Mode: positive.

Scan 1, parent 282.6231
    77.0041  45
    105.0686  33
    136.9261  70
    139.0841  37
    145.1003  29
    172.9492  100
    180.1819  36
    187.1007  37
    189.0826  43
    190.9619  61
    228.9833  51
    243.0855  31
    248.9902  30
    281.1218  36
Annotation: Formula: undetermined. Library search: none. Elutes at 242 s.

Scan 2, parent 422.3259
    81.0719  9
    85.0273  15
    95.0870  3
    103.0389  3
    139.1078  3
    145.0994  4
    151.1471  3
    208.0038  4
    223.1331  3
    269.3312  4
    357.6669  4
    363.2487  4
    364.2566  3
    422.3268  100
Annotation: Best ion formula, uncertain: C25H44NO4+. Elutes at 244 s.

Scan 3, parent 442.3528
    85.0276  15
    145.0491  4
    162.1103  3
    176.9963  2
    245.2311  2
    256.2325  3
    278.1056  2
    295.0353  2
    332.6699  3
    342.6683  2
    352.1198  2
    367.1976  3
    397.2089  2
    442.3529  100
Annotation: Best ion formula, uncertain: C25H48NO5+. This scan alone may not settle the call. Elutes at 245 s.

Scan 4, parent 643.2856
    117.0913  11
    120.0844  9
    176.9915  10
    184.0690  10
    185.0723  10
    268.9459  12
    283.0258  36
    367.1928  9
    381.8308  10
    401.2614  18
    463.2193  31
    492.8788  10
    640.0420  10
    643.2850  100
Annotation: Best ion formula, uncertain: C29H49NaO12P+. This ion alone may not settle the call. Elutes at 248 s.

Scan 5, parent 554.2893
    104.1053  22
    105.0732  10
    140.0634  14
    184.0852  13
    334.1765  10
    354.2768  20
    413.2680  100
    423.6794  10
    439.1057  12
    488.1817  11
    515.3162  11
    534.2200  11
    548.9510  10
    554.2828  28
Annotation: Mass differences fit C2H8NO4P to 413.2680. Formula: undetermined. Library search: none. Elutes at 259 s.

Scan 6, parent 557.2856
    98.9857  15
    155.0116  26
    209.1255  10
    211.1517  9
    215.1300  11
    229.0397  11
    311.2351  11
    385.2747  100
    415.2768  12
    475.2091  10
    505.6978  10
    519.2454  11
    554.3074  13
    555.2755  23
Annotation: Formula: undetermined. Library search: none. Elutes at 272 s.

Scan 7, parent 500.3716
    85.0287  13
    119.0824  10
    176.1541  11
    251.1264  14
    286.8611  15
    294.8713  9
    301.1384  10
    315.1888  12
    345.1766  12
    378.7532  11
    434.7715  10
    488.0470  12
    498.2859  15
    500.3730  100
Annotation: Best ion formula, uncertain: C31H50NO4+. This scan alone may not settle the call. Elutes at 307 s.

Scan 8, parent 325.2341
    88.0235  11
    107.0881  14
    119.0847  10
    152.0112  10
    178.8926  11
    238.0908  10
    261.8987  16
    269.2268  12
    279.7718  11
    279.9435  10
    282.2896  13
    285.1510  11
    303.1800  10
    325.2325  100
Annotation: Best ion formula, uncertain: C17H34NaO4+. This ion alone may not settle the call. Elutes at 327 s.

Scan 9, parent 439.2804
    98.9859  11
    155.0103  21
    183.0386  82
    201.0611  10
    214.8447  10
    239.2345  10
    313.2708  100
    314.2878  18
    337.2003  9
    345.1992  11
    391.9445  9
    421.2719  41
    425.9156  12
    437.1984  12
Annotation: C21H44O7P+; most likely C21H43O7P as [M+H]+. No structure assigned. Elutes at 364 s.

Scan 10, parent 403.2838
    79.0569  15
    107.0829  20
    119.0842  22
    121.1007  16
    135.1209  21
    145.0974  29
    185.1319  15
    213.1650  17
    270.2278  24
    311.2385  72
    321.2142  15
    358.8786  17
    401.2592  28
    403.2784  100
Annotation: Fragments with one fitting formula: 121.1007 C9H13+, 119.0842 C9H11+. Formula: undetermined. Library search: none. Elutes at 365 s.

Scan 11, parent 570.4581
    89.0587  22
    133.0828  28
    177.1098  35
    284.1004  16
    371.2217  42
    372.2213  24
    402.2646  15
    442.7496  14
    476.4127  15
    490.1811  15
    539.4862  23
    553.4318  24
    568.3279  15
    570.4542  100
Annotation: Mass differences fit NH3 to 553.4318. Fragments with one fitting formula: 89.0587 C4H9O2+. Possible markers: 89.0587 (polyethylene glycol unit). Formula: undetermined. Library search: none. Elutes at 368 s.

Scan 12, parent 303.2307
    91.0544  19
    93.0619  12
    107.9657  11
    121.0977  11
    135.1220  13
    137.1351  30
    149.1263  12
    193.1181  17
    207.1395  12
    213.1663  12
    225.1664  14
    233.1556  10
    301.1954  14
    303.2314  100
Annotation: Best ion formula, uncertain: C20H31O2+. Much of the strong signal is not assigned to this ion. Elutes at 377 s.

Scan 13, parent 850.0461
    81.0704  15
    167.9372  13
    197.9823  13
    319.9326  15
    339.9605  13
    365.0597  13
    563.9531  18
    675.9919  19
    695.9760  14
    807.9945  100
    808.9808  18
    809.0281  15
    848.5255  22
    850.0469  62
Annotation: Mass differences fit C3H6 to 807.9945. Formula: undetermined. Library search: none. Elutes at 384 s.

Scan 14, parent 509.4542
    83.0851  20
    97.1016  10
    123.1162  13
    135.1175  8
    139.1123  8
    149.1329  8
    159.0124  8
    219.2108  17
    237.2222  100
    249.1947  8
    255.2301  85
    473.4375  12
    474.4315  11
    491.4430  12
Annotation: The ion is C32H61O4+. This scan alone may not settle the call. Estimated probability 0.94. Elutes at 401 s.
Assigned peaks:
- 83.0851: C6H11+
- 97.1016: C7H13+
- 123.1162: C9H15+
- 219.2108: C16H27+
- 255.2301: C16H31O2+
- 491.4430: C32H59O3+ (loss of H2O)

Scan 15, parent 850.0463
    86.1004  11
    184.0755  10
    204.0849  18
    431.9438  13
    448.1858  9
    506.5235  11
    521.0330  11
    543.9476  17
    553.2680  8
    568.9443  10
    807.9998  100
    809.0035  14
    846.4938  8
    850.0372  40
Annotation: Mass differences fit C3H6 to 807.9998. Formula: undetermined. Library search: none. Elutes at 445 s.

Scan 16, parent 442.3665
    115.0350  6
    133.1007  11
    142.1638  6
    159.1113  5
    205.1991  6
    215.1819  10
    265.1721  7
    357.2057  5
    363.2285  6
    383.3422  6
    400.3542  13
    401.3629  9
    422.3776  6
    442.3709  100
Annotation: Mass differences fit C2H2O to 400.3542. Fragments with one fitting formula: 133.1007 C10H13+. Formula: undetermined. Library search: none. Elutes at 449 s.

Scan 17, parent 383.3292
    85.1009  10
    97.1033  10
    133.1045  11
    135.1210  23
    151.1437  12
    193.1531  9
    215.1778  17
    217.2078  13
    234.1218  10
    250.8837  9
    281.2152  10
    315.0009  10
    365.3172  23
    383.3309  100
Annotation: Best ion formula, uncertain: C27H43O+. Elutes at 450 s.

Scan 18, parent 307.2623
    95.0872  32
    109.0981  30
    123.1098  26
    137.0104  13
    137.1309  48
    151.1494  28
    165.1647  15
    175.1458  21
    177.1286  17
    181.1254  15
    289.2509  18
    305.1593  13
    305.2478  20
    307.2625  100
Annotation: The ion is C20H35O2+. Elutes at 452 s.

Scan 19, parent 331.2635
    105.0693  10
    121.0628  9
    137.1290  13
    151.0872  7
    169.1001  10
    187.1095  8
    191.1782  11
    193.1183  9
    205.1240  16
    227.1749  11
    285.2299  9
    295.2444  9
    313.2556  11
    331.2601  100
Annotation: Best ion formula, uncertain: C22H35O2+. This scan alone may not settle the call. Elutes at 454 s.

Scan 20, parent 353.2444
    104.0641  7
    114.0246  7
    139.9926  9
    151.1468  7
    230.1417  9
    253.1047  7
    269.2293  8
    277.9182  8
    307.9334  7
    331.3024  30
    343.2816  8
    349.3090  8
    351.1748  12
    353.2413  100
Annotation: Best ion formula, uncertain: C22H34NaO2+. This ion alone may not settle the call. Elutes at 454 s.

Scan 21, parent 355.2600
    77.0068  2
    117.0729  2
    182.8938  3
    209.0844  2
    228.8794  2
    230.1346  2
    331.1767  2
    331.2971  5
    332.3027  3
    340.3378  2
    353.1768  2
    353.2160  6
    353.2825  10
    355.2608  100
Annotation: Best ion formula, uncertain: C22H36NaO2+. This ion alone may not settle the call. Elutes at 478 s.

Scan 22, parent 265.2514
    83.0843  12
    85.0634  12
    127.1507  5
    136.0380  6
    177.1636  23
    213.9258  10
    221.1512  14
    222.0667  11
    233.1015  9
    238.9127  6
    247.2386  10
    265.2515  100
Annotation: Best ion formula, uncertain: C18H33O+. Elutes at 480 s.

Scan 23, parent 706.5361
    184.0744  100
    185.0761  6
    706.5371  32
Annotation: Likely the lipid PC 30:0 (C38H76NO8P, [M+H]+). Estimated probability 0.74. Elutes at 481 s.
Assigned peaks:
- 184.0744: C12H10NO+
- 706.5371: C38H77NO8P+ (precursor)

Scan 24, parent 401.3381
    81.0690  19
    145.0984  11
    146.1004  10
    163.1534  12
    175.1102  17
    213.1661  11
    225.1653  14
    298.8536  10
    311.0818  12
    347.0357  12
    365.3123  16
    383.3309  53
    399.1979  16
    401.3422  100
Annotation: Fragments with one fitting formula: 81.0690 C6H9+. Formula: undetermined. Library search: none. Elutes at 487 s.

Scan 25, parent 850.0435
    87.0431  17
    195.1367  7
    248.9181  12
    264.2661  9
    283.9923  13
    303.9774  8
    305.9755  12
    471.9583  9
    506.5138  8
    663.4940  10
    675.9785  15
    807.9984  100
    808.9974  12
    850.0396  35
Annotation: Mass differences fit C3H6 to 807.9984. Fragments with one fitting formula: 87.0431 C4H7O2+. Formula: undetermined. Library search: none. Elutes at 530 s.

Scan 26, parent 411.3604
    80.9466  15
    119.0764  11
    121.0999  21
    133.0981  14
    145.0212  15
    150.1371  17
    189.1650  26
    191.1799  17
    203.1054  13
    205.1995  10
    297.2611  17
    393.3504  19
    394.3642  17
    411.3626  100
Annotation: Best ion formula, uncertain: C29H47O+. Elutes at 569 s.

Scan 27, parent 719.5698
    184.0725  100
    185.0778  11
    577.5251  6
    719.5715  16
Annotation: C39H80N2O7P+; most likely C39H79N2O7P as [M+H]+. No structure assigned. Estimated probability 0.89. Elutes at 592 s.
Assigned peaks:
- 184.0725: C5H15NO4P+
- 577.5251: C36H69N2O3+

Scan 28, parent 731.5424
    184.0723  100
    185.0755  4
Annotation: Best ion formula, uncertain: C40H77NO8P+. The selected precursor is its M+1 isotope peak. Estimated probability 0.60. Elutes at 623 s.

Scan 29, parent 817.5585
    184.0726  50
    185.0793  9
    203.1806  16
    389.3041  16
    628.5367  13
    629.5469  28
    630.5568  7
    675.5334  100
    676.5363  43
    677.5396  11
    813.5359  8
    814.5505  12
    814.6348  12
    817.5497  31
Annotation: Best ion formula, uncertain: C47H79NO8P+. The selected precursor is its M+1 isotope peak. Estimated probability 0.54. Elutes at 668 s.

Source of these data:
Source: Mus musculus
Mass spectrometer: maXis
Run details: health: autism spectrum disorder model
Data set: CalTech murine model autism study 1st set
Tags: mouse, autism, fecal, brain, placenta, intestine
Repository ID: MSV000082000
